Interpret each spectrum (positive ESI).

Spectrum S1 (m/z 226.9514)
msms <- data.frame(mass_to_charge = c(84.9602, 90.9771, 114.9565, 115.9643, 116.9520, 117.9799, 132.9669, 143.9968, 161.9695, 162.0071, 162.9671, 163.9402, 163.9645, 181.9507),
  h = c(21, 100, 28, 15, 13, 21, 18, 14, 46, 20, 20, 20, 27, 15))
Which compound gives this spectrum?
Likely inorganic or metal-containing ion. Confidence 0.80. Retention time: 560 s.

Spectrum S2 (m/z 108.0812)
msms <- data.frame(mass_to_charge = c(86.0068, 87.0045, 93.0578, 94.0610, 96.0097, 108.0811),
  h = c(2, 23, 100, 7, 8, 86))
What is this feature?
[M+H]+ of C7H9N; best candidate, uncertain: N-Methylaniline, CNc1ccccc1. Confidence 0.58. Retention time: 561 s.
Annotated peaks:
108.0811 = C7H10N+ precursor
93.0578 = C6H7N+•
Possible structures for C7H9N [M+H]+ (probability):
58% N-Methylaniline, CNc1ccccc1
42% other

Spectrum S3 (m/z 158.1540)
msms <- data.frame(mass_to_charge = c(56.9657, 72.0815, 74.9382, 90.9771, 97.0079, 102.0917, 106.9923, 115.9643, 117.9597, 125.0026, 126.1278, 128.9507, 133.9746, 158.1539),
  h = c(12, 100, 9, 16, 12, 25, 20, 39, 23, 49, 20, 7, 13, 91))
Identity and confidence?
Ion formula C9H20NO+; adduct and structure open. Retention time: 561 s.

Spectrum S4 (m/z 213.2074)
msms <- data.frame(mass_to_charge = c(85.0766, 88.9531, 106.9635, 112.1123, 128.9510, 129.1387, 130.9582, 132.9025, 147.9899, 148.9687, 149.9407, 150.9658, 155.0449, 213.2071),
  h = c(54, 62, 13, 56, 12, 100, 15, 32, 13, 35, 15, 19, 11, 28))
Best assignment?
Ion formula probably C11H25N4+. This spectrum alone may not be enough to confirm it. Retention time: 562 s.

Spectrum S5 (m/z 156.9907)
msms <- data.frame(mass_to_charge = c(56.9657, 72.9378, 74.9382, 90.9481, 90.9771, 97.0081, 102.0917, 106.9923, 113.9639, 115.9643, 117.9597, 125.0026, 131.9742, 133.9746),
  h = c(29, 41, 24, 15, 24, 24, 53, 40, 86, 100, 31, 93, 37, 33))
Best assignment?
Likely inorganic or metal-containing ion. Confidence 0.80. Retention time: 562 s.

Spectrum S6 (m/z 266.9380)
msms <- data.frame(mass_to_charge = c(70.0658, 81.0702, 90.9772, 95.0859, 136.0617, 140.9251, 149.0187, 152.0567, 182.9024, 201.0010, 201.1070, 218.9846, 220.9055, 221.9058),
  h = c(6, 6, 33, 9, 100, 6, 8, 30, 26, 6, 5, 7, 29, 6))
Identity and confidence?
No formula scored well. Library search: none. Retention time: 563 s.

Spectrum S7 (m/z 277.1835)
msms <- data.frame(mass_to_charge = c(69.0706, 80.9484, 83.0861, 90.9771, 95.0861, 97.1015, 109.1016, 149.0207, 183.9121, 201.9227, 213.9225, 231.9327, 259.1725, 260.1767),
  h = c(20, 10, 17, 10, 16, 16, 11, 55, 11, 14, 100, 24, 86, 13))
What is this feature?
Mass differences fit H2O to 259.1725. Low-mass fragments fit 97.1015 C7H13+, 83.0861 C6H11+. No formula scored well. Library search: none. Retention time: 563 s.

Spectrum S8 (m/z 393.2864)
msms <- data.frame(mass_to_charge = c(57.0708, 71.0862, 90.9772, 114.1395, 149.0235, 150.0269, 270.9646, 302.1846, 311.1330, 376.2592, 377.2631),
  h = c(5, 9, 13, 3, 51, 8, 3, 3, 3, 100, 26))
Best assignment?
Ion formula probably C21H37N4O3+. Retention time: 563 s.

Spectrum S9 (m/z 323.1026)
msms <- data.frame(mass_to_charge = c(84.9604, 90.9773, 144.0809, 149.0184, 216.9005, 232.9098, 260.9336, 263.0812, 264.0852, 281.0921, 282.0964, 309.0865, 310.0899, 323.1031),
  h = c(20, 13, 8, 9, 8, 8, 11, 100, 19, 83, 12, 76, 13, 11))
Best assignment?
Mass differences fit C2H2O to 281.0921, C2H4O2 to 263.0812. Low-mass fragments fit 144.0809 C10H10N+. No formula scored well. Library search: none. Retention time: 564 s.

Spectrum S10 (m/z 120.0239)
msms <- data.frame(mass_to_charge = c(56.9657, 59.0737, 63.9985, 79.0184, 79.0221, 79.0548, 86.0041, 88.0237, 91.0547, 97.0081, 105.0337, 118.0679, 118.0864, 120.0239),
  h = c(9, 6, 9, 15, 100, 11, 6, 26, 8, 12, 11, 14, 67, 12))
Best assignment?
No formula scored well. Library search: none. Retention time: 564 s.

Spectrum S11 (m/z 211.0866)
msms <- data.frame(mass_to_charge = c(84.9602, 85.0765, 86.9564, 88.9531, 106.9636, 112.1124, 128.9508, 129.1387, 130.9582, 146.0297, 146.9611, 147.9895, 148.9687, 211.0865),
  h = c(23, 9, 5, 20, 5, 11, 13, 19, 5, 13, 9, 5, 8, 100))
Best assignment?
Ion formula probably C13H11N2O+. This spectrum alone may not be enough to confirm it. Retention time: 568 s.

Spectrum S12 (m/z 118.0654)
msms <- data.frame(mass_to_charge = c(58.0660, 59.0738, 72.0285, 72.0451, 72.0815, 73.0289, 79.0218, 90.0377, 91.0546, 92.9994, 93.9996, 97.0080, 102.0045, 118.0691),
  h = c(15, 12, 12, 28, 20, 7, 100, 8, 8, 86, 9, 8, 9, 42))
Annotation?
Ion formula probably C8H8N+. This spectrum alone may not be enough to confirm it. Much of the strong signal is not assigned to this ion. Retention time: 568 s.

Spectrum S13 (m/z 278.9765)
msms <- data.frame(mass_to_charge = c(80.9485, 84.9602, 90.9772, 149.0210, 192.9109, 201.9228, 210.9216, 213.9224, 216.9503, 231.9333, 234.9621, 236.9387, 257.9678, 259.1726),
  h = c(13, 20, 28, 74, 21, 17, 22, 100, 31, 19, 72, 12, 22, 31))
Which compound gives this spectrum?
Likely inorganic or metal-containing ion. Confidence 0.80. Retention time: 573 s.

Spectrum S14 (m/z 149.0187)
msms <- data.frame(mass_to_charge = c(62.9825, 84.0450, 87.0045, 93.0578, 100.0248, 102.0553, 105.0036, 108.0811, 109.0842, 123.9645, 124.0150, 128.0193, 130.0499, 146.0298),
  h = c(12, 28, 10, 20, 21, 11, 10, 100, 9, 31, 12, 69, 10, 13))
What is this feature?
No formula scored well. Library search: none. Retention time: 575 s.

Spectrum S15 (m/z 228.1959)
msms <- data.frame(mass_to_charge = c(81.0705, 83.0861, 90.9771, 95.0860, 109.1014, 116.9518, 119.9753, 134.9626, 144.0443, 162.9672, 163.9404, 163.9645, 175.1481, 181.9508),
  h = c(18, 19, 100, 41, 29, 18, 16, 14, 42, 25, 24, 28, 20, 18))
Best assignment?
Ion formula probably C13H26NO2+. Much of the strong signal is not assigned to this ion. Retention time: 576 s.

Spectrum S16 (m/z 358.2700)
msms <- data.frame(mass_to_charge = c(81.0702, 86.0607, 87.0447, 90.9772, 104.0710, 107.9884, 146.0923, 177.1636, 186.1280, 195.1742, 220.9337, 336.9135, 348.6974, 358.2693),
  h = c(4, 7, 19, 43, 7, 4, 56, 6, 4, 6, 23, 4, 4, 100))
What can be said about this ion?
Low-mass fragments fit 146.0923 C5H12N3O2+, 104.0710 C4H10NO2+, 87.0447 C4H7O2+, 86.0607 C4H8NO+, 81.0702 C6H9+. No formula scored well. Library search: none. Retention time: 576 s.

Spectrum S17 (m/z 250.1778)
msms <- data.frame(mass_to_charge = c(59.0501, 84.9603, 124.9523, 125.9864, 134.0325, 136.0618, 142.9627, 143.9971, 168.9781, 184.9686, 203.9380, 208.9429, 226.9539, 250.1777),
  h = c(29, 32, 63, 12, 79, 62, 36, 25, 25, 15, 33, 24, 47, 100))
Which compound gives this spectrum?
Ion formula probably C13H25NNaO2+. Another ion of the same compound would help confirm this. Much of the strong signal is not assigned to this ion. Retention time: 577 s.

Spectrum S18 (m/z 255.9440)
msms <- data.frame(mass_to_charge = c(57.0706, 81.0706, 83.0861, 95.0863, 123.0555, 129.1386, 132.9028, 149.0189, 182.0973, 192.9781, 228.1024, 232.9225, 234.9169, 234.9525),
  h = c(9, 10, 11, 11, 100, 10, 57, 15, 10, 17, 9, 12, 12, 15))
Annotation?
No formula scored well. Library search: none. Retention time: 577 s.

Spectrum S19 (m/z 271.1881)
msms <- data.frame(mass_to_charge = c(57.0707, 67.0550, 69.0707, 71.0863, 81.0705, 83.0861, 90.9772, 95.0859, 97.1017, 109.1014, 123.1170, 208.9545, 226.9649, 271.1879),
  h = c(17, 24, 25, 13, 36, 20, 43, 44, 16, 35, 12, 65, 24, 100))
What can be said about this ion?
No formula scored well. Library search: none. Retention time: 583 s.

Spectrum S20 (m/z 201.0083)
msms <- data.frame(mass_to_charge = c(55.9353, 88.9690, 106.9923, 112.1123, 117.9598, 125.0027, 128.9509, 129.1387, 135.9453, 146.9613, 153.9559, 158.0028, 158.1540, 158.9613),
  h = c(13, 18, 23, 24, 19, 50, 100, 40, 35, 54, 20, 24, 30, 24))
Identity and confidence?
Reads as iron adduct ion (FeC6H11NO3+). Confidence 0.96. Retention time: 584 s.

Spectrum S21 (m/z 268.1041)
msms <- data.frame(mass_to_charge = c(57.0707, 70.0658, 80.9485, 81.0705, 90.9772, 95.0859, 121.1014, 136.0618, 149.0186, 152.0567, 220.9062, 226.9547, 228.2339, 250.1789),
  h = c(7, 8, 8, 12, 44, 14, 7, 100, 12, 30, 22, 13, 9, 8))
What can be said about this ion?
Ion C10H14N5O4+, likely [M+H]+ of C10H13N5O4; structure open. Confidence 0.85. Retention time: 584 s.
Annotated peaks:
152.0567 = C5H6N5O+
136.0618 = C5H6N5+
95.0859 = C7H11+
81.0705 = C6H9+
70.0658 = C4H8N+
57.0707 = C4H9+

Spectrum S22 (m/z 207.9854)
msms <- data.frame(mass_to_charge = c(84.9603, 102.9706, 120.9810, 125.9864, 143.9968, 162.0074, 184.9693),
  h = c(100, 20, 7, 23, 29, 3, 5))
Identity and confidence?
Likely inorganic or metal-containing ion. Confidence 0.80. Retention time: 585 s.

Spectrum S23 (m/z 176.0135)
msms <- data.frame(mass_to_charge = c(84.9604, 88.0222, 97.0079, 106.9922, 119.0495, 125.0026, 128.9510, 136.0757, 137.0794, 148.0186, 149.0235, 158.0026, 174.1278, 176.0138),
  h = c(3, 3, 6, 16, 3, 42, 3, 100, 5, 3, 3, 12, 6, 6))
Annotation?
Mass differences fit H2O to 158.0026. No formula scored well. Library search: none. Retention time: 587 s.

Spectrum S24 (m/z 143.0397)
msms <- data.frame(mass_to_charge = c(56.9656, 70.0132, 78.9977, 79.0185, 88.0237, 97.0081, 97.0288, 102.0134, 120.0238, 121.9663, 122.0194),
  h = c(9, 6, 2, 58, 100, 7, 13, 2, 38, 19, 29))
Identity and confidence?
No formula scored well. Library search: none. Retention time: 588 s.

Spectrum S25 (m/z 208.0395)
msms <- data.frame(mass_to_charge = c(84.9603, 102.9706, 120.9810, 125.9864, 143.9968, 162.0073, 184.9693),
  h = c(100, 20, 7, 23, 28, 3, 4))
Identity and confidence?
Reads as calcium adduct ion (CaC7H10N3O2+). Confidence 0.80. Retention time: 589 s.

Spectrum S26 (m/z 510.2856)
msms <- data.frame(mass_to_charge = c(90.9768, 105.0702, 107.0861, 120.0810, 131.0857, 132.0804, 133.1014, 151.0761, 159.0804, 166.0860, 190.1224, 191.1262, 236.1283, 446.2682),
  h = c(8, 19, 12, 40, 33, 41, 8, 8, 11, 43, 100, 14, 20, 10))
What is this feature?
Ion formula probably C30H40NO6+. Confidence 0.53. Retention time: 590 s.
Annotated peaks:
446.2682 = C26H38O6+•
236.1283 = C13H18NO3+
190.1224 = C12H16NO+
166.0860 = C9H12NO2+
159.0804 = C11H11O+
151.0761 = C9H11O2+
133.1014 = C10H13+
132.0804 = C9H10N+
131.0857 = C10H11+
120.0810 = C8H10N+
107.0861 = C8H11+
105.0702 = C8H9+

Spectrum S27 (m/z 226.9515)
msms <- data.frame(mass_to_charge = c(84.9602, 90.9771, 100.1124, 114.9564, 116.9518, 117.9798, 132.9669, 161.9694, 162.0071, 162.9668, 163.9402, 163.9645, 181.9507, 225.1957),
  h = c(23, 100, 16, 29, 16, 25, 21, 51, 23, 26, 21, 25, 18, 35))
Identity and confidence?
Likely inorganic or metal-containing ion. Confidence 0.65. Retention time: 590 s.

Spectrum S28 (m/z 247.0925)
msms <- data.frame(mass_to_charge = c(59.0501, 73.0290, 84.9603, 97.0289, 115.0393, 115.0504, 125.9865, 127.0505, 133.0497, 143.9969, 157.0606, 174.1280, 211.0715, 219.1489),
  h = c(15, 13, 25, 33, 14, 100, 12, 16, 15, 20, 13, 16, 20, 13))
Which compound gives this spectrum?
[M+H]+ of C9H14N2O6; best candidate, uncertain: 5,6-Dihydrouridine, O=C1CCN(C2OC(CO)C(O)C2O)C(=O)N1. Confidence 0.61. Retention time: 590 s.
Annotated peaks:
211.0715 = C9H11N2O4+
157.0606 = C6H9N2O3+
133.0497 = C5H9O4+
127.0505 = C5H7N2O2+
115.0504 = C4H7N2O2+
115.0393 = C5H7O3+
97.0289 = C5H5O2+
73.0290 = C3H5O2+
59.0501 = C3H7O+
Possible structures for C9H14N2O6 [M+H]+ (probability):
61% 5,6-Dihydrouridine, O=C1CCN(C2OC(CO)C(O)C2O)C(=O)N1
6% O=C1NC(O)C=CN1C1OC(CO)C(O)C1O
3% NCc1cc(=O)n(C2OC(CO)C(O)C2O)o1 (in silico)
30% other

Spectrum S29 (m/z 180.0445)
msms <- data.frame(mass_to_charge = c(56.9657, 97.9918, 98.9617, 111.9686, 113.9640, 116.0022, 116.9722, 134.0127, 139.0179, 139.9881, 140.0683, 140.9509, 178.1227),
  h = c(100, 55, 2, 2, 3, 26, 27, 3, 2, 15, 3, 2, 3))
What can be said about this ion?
Reads as calcium adduct ion (CaC6H10N3O+). Confidence 0.94. Retention time: 591 s.

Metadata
Species: Streptomyces nojiriensis
Mass spectrometer: Q Exactive HF
Study design: Test upload of LC-MS data from Streptomyces nojiriensis, strain JCM3382, with three runs that appear to be replicates.
Strain: JCM3382
Dataset: Test upload 20210730 test Data set
